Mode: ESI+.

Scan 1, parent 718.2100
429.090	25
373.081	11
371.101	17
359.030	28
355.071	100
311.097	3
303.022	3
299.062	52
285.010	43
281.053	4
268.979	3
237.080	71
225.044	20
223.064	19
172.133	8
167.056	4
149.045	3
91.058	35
Reads as siloxane background ion. Estimated probability 0.95. RT 702 s.

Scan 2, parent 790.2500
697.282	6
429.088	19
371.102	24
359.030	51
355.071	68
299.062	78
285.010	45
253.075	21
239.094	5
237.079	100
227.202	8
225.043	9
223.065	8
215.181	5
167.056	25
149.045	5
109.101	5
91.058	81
Reads as siloxane background ion. Estimated probability 0.95. RT 707 s.

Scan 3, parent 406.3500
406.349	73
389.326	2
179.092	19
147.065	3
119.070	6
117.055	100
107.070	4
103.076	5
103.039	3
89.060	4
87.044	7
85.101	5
By mass alone: 119.070 C5H11O3+, 117.055 C5H9O3+, 103.076 C5H11O2+, 87.044 C4H7O2+. Formula: undetermined. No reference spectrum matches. RT 709 s.

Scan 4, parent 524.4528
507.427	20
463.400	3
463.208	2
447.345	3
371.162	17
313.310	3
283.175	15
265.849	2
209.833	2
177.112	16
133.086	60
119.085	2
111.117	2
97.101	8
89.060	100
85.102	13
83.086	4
[M+NH4]+ of C28H58O7; a weak lead is CCCCCCCCCCCCCCCCOCCOCCOCCOCCOCCOCCO or something close to it. Likely class: Organooxygen compounds. Estimated probability 0.56. RT 712 s.
Assigned peaks: 85.102: C6H13+; 97.101: C7H13+; 283.175: C12H27O7+; 507.427: C28H59O7+ (NH3 lost)
Ranked candidates for C28H58O7 [M+NH4]+: CCCCCCCCCCCCCCCCOCCOCCOCCOCCOCCOCCO (0.56); none of these (0.44)

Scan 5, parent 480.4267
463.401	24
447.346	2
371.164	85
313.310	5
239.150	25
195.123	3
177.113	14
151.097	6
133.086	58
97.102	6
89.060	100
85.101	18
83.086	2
[M+NH4]+ of C26H54O6; a weak lead is 2-[2-[2-[2-(2-hexadecoxyethoxy)ethoxy]ethoxy]ethoxy]ethanol, CCCCCCCCCCCCCCCCOCCOCCOCCOCCOCCO or something close to it. Estimated probability 0.68. RT 712 s.
Assigned peaks: 85.101: C6H13+; 97.102: C7H13+; 151.097: C6H15O4+; 239.150: C10H23O6+; 463.401: C26H55O6+ (NH3 lost)
Ranked candidates for C26H54O6 [M+NH4]+: 2-[2-[2-[2-(2-hexadecoxyethoxy)ethoxy]ethoxy]ethoxy]ethanol, CCCCCCCCCCCCCCCCOCCOCCOCCOCCOCCO (0.68); none of these (0.32)

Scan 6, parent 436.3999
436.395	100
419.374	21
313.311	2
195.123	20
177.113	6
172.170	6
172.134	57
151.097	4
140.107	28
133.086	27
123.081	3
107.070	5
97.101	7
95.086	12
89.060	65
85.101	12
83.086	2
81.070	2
Mass differences fit NH3 to 419.374. By mass alone: 172.170 C10H22NO+, 172.134 C9H18NO2+, 151.097 C6H15O4+, 140.107 C8H14NO+, 133.086 C6H13O3+, 107.070 C4H11O3+, 97.101 C7H13+, 95.086 C7H11+, 89.060 C4H9O2+, 85.101 C6H13+. Possible markers: 133.086 (polyethylene glycol unit), 89.060 (polyethylene glycol unit). Formula: undetermined. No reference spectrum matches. RT 713 s.

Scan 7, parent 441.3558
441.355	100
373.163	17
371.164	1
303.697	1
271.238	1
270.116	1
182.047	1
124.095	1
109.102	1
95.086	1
The ion is C24H50NaO5+. This ion alone may not settle the call. RT 713 s.

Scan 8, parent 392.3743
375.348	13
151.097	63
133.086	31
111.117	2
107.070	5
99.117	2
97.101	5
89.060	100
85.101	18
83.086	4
Likely 2-[2-(2-hexadecoxyethoxy)ethoxy]ethanol, CCCCCCCCCCCCCCCCOCCOCCOCCO or a close isomer (C22H46O4, [M+NH4]+). Likely class: Organooxygen compounds. Estimated probability 0.71. RT 714 s.
Assigned peaks: 85.101: C6H13+; 97.101: C7H13+; 107.070: C4H11O3+; 151.097: C6H15O4+; 375.348: C22H47O4+ (NH3 lost)
Ranked candidates for C22H46O4 [M+NH4]+: 2-[2-(2-hexadecoxyethoxy)ethoxy]ethanol, CCCCCCCCCCCCCCCCOCCOCCOCCO (0.71); none of these (0.29)

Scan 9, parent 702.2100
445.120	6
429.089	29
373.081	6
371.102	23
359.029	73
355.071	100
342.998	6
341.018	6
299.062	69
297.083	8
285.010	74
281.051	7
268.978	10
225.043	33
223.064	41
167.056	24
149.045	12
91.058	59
Reads as siloxane background ion. Estimated probability 0.95. RT 719 s.

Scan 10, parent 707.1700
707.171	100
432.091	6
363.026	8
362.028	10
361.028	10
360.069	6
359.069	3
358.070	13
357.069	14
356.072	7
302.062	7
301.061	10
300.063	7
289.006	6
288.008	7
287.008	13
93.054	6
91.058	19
By mass alone: 93.054 C3H9O3+. Ranked ion formulas (unconfirmed): C30H35N4O12S2+ (score 0.13, explains 100%). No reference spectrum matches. RT 719 s.

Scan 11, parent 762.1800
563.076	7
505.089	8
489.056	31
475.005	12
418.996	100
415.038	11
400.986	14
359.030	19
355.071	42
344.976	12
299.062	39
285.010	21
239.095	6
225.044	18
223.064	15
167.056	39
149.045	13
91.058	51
Reads as siloxane background ion. Estimated probability 0.95. RT 720 s.

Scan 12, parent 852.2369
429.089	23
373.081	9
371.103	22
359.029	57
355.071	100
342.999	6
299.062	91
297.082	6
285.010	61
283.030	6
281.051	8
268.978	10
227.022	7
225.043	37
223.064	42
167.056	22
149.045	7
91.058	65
Reads as siloxane background ion. Estimated probability 0.95. RT 721 s.

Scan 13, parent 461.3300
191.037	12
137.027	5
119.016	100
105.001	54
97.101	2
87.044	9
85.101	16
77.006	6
Best ion formula, uncertain: C25H49O5S+. Likely class: Carboxylic acids and derivatives. Estimated probability 0.85. RT 724 s.
Assigned peaks: 77.006: C2H5OS+; 85.101: C6H13+; 87.044: C4H7O2+; 105.001: C3H5O2S+; 119.016: C4H7O2S+; 137.027: C4H9O3S+; 191.037: C7H11O4S+

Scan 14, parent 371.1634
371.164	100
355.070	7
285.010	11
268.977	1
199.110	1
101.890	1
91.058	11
Reads as siloxane background ion. Estimated probability 0.95. RT 726 s.

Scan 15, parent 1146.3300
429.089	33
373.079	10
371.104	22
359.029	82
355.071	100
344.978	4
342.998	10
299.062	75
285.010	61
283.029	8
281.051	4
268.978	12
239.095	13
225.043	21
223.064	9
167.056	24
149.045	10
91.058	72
Reads as siloxane background ion. Estimated probability 0.95. RT 726 s.

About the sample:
Source given for the study: environmental samples
MS platform: Q Exactive
Setting: coral reef, Moorea
Extract: solid-phase extraction (PPL)
Material: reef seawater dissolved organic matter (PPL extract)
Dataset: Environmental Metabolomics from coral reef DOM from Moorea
